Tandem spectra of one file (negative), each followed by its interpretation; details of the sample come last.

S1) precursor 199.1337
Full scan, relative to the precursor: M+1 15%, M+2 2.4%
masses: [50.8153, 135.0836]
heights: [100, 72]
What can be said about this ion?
Best ion formula, uncertain: C11H19O3-. This scan alone may not settle the call. Some main peaks are unassigned, so the spectrum may be mixed. Eluted at 313 s. Collision energy 15.

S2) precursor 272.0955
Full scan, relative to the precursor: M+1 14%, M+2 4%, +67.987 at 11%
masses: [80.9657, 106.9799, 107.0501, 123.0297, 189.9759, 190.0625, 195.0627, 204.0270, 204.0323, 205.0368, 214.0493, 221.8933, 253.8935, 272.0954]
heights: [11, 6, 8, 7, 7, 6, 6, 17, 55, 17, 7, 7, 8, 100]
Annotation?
Mass differences fit C5H8 to 204.0323. Eluted at 316 s. Collision energy 15.

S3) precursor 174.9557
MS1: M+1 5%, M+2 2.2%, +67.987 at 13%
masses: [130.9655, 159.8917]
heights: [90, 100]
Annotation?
Composition CH5O6P2-; not identified further. This scan alone may not settle the call. Eluted at 316 s. Collision energy 15.

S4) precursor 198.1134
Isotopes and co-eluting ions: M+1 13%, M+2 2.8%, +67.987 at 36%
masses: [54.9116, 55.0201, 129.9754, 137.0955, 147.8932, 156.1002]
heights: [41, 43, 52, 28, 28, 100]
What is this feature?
Best ion formula, uncertain: C10H16NO3-. This scan alone may not settle the call. Some main peaks are unassigned, so the spectrum may be mixed. Eluted at 320 s. Collision energy 15.

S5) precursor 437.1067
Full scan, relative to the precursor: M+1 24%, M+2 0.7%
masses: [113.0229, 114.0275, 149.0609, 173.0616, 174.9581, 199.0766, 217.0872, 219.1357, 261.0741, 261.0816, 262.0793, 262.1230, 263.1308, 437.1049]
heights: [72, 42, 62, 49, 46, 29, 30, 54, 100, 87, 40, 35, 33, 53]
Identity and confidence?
Mass differences fit C6H8O6 to 261.0741. Eluted at 324 s. Collision energy 15.

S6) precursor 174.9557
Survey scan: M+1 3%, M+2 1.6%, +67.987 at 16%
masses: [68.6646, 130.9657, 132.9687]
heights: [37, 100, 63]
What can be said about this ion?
CH5O6P2-; most likely CH6O6P2 as [M-H]-. No structure assigned. This scan alone may not settle the call. (p = 0.74). Eluted at 325 s. Collision energy 15.
Ranked candidates for CH6O6P2 [M-H]-: Medronic acid, O=P(O)(O)CP(=O)(O)O 0.39; none of these 0.61
Peak formulas, by exact mass: 130.9657 H5O4P2- (loss of CO2)

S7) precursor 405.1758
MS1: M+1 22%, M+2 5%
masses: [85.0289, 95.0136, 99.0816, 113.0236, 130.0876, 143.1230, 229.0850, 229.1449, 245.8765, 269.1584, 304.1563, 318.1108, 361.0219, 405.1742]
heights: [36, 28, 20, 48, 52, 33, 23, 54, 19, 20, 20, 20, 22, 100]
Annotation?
Best ion formula, uncertain: C18H29O10-. (p = 0.57). Eluted at 329 s. Collision energy 15.
Peak formulas, by exact mass: 405.1742 precursor; 269.1584 C11H25O7- (loss of C7H4O3); 229.1449 C12H21O4- (loss of C6H8O6); 113.0236 C5H5O3-; 99.0816 C6H11O-; 95.0136 C5H3O2-; 85.0289 C4H5O2-

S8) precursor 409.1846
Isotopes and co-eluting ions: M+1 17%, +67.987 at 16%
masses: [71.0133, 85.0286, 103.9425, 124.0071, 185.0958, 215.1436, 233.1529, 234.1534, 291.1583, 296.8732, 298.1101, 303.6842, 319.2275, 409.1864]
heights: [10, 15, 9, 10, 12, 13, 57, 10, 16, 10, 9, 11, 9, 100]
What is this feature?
Best ion formula, uncertain: C21H29O8-. This scan alone may not settle the call. (p = 0.77). Eluted at 331 s. Collision energy 15.
Peak formulas, by exact mass: 409.1864 precursor; 291.1583 C17H23O4- (loss of C4H6O4); 233.1529 C15H21O2- (loss of C6H8O6); 215.1436 C15H19O- (loss of C6H10O7); 185.0958 C13H13O-; 85.0286 C4H5O2-; 71.0133 C3H3O2-

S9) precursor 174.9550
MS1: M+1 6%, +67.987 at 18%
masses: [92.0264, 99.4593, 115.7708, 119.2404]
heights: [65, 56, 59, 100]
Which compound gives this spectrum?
Best ion formula, uncertain: CH5O6P2-. This scan alone may not settle the call. Some main peaks are unassigned, so the spectrum may be mixed. Eluted at 332 s. Collision energy 15.

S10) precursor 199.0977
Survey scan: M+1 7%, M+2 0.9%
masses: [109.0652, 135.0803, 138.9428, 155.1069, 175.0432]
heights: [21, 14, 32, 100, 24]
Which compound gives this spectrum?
C10H15O4-; most likely C10H16O4 as [M-H]-. No structure assigned. (p = 0.89). Eluted at 334 s. Collision energy 15.
Ranked candidates for C10H16O4 [M-H]-: Camphoric acid, CC1(C(=O)O)CCC(C(=O)O)C1(C)C 0.26; none of these 0.74
Peak formulas, by exact mass: 155.1069 C9H15O2- (loss of CO2); 135.0803 C9H11O- (loss of CH2O2 + H2O); 109.0652 C7H9O- (loss of C3H6O3)

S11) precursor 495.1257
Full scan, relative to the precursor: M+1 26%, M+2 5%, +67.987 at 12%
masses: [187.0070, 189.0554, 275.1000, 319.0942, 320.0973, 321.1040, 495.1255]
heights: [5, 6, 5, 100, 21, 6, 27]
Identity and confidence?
C24H24NaO10-; most likely C24H26O10 as [M+Na-2H]-. No structure assigned. Another ion of the same compound would help confirm this. (p = 0.73). Eluted at 336 s. Collision energy 15.
Peak formulas, by exact mass: 495.1255 precursor; 319.0942 C18H16NaO4- (loss of C6H8O6); 189.0554 C11H9O3-

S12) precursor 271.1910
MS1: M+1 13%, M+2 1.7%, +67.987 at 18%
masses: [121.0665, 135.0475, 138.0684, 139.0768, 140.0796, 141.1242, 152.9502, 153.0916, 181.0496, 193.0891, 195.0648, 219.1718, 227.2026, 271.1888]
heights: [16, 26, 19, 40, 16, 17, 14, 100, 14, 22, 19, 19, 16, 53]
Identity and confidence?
Mass differences fit CO2 to 227.2026. Ranked ion formulas (unconfirmed): C15H27O4- (score 0.47, explains 45%). Eluted at 336 s. Collision energy 15.

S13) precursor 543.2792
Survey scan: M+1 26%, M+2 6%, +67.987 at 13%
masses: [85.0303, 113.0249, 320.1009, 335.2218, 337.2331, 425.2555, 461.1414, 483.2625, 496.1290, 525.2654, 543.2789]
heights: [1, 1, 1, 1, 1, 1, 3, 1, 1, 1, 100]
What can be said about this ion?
Low-mass fragments fit 113.0249 C5H5O3-, 85.0303 C4H5O2-. Possible markers: 113.0249 (hexuronic acid or hexose fragment). Eluted at 339 s. Collision energy 15.

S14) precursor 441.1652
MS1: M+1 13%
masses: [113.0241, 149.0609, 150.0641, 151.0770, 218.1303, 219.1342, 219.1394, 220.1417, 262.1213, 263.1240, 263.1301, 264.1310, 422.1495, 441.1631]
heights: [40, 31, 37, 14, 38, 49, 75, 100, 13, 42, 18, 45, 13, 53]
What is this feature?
Ranked ion formulas (unconfirmed): C23H25N2O7- (score 0.24, explains 88%). Eluted at 340 s. Collision energy 15.

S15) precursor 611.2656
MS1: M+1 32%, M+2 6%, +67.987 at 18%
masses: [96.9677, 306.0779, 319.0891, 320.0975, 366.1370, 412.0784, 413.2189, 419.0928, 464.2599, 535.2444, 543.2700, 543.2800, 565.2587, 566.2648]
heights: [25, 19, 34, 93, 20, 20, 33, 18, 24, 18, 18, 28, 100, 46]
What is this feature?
Mass differences fit CH2O2 to 565.2587. Eluted at 341 s. Collision energy 15.

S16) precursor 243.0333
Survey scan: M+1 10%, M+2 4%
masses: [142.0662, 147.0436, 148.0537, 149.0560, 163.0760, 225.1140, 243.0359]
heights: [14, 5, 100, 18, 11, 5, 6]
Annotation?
[M-H]- of C10H12O5S, probably eugenol sulfate, C=CCc1ccc(OS(=O)(=O)O)c(OC)c1. Likely class: Organic sulfuric acids and derivatives. (p = 0.70). Eluted at 344 s. Collision energy 15.
Ranked candidates for C10H12O5S [M-H]-: eugenol sulfate, C=CCc1ccc(OS(=O)(=O)O)c(OC)c1 0.70; none of these 0.30
Peak formulas, by exact mass: 243.0359 precursor; 163.0760 C10H11O2- (loss of SO3)

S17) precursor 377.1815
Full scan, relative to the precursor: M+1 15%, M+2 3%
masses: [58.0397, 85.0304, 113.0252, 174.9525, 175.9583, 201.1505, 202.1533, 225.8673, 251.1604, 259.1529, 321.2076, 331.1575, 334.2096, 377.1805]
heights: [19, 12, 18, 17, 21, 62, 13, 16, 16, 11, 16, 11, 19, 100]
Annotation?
Best ion formula, uncertain: C17H29O9-. Eluted at 345 s. Collision energy 15.

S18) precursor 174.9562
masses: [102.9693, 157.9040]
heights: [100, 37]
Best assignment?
Best ion formula, uncertain: CH5O6P2-. This scan alone may not settle the call. Some main peaks are unassigned, so the spectrum may be mixed. The spectrum may be mixed. Eluted at 345 s. Collision energy 15.

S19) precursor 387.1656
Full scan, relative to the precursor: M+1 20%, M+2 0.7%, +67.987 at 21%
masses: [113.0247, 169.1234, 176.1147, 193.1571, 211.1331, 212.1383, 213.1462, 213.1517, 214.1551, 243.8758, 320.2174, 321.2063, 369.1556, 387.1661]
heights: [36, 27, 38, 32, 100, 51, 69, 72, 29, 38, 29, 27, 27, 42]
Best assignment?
Best ion formula, uncertain: C18H27O9-. Some main peaks are unassigned, so the spectrum may be mixed. Eluted at 347 s. Collision energy 15.

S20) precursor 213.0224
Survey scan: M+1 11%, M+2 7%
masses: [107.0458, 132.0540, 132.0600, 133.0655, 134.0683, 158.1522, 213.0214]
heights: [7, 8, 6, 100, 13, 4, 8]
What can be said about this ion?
C9H9O4S-; most likely C9H10O4S as [M-H]-. No structure assigned. Likely class: Organic sulfuric acids and derivatives. This scan alone may not settle the call. (p = 0.88). Eluted at 349 s. Collision energy 15.
Ranked candidates for C9H10O4S [M-H]-: (3-prop-2-enylphenyl) hydrogen sulfate, C=CCc1cccc(OS(=O)(=O)O)c1 0.09; (4-prop-1-enylphenyl) hydrogen sulfate, CC=Cc1ccc(OS(=O)(=O)O)cc1 (in silico) 0.03; none of these 0.88
Peak formulas, by exact mass: 213.0214 precursor; 133.0655 C9H9O- (loss of SO3)

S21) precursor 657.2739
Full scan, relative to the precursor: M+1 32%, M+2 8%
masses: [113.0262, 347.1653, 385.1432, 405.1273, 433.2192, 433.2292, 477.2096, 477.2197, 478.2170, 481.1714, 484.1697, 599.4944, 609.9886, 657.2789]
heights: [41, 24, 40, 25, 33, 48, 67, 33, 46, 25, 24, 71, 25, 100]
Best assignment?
Composition C31H45O15-; not identified further. This scan alone may not settle the call. Eluted at 352 s. Collision energy 15.

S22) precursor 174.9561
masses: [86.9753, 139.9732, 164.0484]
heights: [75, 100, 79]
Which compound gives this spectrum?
Reads as inorganic or metal-containing ion. This scan alone may not settle the call. (p = 0.78) The spectrum may be mixed. Eluted at 353 s. Collision energy 15.

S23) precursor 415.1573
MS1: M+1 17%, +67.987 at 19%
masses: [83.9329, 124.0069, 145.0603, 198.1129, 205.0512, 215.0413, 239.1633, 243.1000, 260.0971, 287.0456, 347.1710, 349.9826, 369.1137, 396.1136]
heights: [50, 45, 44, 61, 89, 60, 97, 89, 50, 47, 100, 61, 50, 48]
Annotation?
Best ion formula, uncertain: C17H28NaO10-. Another ion of the same compound would help confirm this. Eluted at 354 s. Collision energy 15.

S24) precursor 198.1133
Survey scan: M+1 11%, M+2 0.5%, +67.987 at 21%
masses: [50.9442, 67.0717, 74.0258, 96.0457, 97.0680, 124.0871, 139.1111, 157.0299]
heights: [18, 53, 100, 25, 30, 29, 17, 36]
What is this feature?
Best ion formula, uncertain: C10H16NO3-. Some main peaks are unassigned, so the spectrum may be mixed. Eluted at 356 s. Collision energy 15.

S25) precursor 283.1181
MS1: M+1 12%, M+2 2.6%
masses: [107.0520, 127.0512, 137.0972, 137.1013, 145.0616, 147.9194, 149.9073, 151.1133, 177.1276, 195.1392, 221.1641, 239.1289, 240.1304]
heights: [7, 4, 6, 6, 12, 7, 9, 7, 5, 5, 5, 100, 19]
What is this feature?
Best ion formula, uncertain: C14H19O6-. (p = 0.59). Eluted at 356 s. Collision energy 15.
Peak formulas, by exact mass: 239.1289 C13H19O4- (loss of CO2); 195.1392 C12H19O2- (loss of C2O4); 177.1276 C12H17O- (loss of C2H2O5); 151.1133 C10H15O- (loss of C4H4O5); 137.0972 C9H13O- (loss of C5H6O5)

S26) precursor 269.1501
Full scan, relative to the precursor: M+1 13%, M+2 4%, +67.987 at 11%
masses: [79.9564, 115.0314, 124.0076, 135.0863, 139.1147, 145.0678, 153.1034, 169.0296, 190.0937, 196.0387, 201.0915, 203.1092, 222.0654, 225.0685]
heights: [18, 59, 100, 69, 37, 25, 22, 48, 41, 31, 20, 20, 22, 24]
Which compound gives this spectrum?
Composition C13H21N2O4-; not identified further. This scan alone may not settle the call. Some main peaks are unassigned, so the spectrum may be mixed. Eluted at 357 s. Collision energy 15.

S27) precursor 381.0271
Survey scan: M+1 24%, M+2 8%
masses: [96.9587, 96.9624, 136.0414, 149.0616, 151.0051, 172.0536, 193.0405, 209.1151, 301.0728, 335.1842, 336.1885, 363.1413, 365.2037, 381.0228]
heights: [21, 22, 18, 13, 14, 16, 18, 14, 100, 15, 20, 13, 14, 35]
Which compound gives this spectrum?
Best ion formula, uncertain: C16H13O9S-. This scan alone may not settle the call. Eluted at 357 s. Collision energy 15.

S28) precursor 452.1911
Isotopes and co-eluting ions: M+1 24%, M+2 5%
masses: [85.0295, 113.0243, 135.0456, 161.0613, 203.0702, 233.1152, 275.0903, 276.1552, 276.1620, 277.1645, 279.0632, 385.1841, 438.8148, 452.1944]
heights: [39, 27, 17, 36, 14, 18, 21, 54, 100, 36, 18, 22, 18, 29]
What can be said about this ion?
C22H30NO9-; most likely C22H31NO9 as [M-H]-. No structure assigned. This scan alone may not settle the call. (p = 0.82). Eluted at 359 s. Collision energy 15.
Ranked candidates for C22H31NO9 [M-H]-: O=C(O)C1OC(Oc2cc(CCCCC(=O)N3CCCCC3)ccc2O)C(O)C(O)C1O (in silico) 0.06; O=C(O)C1OC(Oc2ccc(CCCCC(=O)N3CCCCC3)cc2O)C(O)C(O)C1O (in silico) 0.05; none of these 0.89
Peak formulas, by exact mass: 452.1944 precursor; 385.1841 C19H29O8- (loss of C3HNO); 276.1620 C16H22NO3- (loss of C6H8O6); 275.0903 C15H15O5- (loss of C7H15NO4); 203.0702 C12H11O3-; 161.0613 C10H9O2-; 135.0456 C8H7O2-; 113.0243 C5H5O3-; 85.0295 C4H5O2-

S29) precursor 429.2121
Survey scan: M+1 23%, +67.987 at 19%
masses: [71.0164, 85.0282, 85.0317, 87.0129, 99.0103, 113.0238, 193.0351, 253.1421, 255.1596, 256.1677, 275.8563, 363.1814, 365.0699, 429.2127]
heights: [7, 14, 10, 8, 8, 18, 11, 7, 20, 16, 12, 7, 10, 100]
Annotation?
Best ion formula, uncertain: C21H33O9-. Another ion of the same compound would help confirm this. Eluted at 360 s. Collision energy 15.

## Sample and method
MS platform: Waters SYNAPT G2-S
